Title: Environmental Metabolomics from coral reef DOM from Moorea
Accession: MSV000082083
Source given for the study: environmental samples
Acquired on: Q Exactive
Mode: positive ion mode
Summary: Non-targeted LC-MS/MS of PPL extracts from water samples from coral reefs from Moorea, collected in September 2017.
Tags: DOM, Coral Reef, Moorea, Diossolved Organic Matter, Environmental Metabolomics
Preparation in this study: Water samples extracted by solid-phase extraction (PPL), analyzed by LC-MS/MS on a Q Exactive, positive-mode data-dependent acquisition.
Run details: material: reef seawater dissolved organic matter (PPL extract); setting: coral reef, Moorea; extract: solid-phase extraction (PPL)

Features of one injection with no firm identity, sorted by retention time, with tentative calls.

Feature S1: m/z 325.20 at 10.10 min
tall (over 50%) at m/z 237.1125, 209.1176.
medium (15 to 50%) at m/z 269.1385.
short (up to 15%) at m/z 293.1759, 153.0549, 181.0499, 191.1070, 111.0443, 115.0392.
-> Small ions: 153.0549 C8H9O3+, 111.0443 C6H7O2+. No formula scored well. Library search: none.

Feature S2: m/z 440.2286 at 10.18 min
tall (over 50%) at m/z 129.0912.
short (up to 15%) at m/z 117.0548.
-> Small ions: 129.0912 C7H13O2+, 117.0548 C5H9O3+. No formula scored well. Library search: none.

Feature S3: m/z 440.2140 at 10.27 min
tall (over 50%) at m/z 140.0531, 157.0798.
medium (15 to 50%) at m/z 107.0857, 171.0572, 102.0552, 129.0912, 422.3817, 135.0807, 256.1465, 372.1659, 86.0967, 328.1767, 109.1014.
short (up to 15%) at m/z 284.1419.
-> Small ions: 135.0807 C9H11O+, 129.0912 C7H13O2+, 109.1014 C8H13+, 107.0857 C8H11+, 102.0552 C4H8NO2+, 86.0967 C5H12N+. Often a marker: 86.0967 (leucine or isoleucine immonium); isomers are possible. No formula scored well. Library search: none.

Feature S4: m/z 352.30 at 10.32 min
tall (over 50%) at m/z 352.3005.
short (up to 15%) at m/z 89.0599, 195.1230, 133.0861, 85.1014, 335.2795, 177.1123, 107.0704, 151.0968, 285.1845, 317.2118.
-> Small ions: 151.0968 C6H15O4+, 133.0861 C6H13O3+, 107.0704 C4H11O3+, 89.0599 C4H9O2+, 85.1014 C6H13+. Often a marker: 133.0861 (polyethylene glycol unit), 89.0599 (polyethylene glycol unit); isomers are possible. No formula scored well. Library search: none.

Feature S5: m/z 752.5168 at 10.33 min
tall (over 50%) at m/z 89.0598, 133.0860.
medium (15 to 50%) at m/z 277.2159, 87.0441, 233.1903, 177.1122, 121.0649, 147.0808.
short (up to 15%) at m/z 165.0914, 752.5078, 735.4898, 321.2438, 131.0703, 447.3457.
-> Small ions: 165.0914 C10H13O2+, 133.0860 C6H13O3+, 121.0649 C8H9O+, 89.0598 C4H9O2+, 87.0441 C4H7O2+. Often a marker: 133.0860 (polyethylene glycol unit), 89.0598 (polyethylene glycol unit); isomers are possible. No formula scored well. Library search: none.

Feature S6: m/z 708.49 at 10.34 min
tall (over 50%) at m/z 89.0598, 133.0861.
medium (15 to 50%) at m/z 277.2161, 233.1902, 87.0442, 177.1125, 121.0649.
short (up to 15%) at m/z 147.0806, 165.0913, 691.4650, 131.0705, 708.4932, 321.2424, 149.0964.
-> Small ions: 165.0913 C10H13O2+, 149.0964 C10H13O+, 133.0861 C6H13O3+, 131.0705 C6H11O3+, 121.0649 C8H9O+, 89.0598 C4H9O2+, 87.0442 C4H7O2+. Often a marker: 133.0861 (polyethylene glycol unit), 89.0598 (polyethylene glycol unit); isomers are possible. No formula scored well. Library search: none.

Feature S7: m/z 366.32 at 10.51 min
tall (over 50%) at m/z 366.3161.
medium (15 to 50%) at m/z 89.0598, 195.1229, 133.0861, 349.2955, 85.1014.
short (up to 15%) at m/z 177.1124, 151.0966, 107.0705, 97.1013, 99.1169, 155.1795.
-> Small ions: 151.0966 C6H15O4+, 133.0861 C6H13O3+, 107.0705 C4H11O3+, 97.1013 C7H13+, 89.0598 C4H9O2+, 85.1014 C6H13+. Often a marker: 133.0861 (polyethylene glycol unit), 89.0598 (polyethylene glycol unit); isomers are possible. No formula scored well. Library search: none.

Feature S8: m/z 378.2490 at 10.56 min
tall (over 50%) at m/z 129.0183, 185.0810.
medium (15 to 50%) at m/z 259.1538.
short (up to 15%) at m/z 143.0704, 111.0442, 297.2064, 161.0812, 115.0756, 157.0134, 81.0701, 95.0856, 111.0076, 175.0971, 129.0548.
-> Small ions: 161.0812 C7H13O4+, 157.0134 C6H5O5+, 143.0704 C7H11O3+, 129.0183 C5H5O4+, 115.0756 C6H11O2+, 111.0442 C6H7O2+. No formula scored well. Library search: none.
